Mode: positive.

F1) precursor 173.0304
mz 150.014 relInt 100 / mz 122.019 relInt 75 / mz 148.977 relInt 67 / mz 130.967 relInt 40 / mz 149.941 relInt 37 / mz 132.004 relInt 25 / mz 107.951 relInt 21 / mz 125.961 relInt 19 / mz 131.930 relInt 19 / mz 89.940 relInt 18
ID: Reads as inorganic or metal-containing ion. Confidence 0.80. Retention 4.7 min.

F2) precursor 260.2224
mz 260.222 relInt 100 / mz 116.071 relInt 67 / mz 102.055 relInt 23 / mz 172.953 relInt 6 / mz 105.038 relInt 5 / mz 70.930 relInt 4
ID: Likely formula C14H29NO3 ([M+H]+, ion C14H30NO3+). Confidence 0.84. Retention 4.5 min.
Peak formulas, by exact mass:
260.222 precursor
116.071 C5H10NO2+ loss of C9H20O
102.055 C4H8NO2+ loss of C10H22O

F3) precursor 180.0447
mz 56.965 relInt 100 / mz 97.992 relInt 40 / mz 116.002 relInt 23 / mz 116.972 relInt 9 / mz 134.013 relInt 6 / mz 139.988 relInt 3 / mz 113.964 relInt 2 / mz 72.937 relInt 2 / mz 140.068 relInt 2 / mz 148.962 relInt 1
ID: Reads as calcium adduct ion (CaC6H10N3O+). Confidence 0.94. Retention 4.6 min.

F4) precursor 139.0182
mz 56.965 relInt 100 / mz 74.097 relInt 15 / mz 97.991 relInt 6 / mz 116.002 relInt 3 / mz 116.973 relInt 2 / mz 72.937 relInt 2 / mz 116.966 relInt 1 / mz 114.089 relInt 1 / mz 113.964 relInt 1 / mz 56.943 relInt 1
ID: Reads as inorganic or metal-containing ion. Confidence 0.80. Retention 4.5 min.

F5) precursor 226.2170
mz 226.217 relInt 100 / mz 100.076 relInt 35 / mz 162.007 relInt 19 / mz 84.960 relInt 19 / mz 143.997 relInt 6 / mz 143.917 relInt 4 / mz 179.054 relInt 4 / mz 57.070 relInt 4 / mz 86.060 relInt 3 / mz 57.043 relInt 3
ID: Composition C14H28NO+; not identified further. Another ion of the same compound would help confirm this. Retention 4.4 min.

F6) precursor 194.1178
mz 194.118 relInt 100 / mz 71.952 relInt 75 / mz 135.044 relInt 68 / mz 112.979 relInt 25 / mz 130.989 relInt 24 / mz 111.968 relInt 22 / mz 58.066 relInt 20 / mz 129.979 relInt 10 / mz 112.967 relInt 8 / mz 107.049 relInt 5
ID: Likely formula C11H16NO2 ([M]+, ion C11H16NO2+). Retention 4.6 min.

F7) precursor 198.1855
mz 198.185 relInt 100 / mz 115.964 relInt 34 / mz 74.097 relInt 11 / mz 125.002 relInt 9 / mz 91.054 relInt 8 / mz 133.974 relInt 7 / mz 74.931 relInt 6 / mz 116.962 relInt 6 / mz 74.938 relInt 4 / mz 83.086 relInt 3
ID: Ion formula probably C12H24NO+. A better scan would help confirm this. Retention 4.6 min.

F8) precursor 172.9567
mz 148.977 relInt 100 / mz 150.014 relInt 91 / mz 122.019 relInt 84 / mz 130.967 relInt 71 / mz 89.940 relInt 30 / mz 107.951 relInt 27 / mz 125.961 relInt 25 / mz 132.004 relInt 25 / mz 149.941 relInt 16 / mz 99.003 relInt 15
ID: Reads as inorganic or metal-containing ion. Confidence 0.80. Retention 4.5 min.

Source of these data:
Acquired on: Q Exactive
Sample metadata: method: C18 reversed-phase UHPLC, Q Exactive, LC-MS/MS; run type: standard; material: Sigma chemical standard mixture
Study: ONR - Primary - Standards
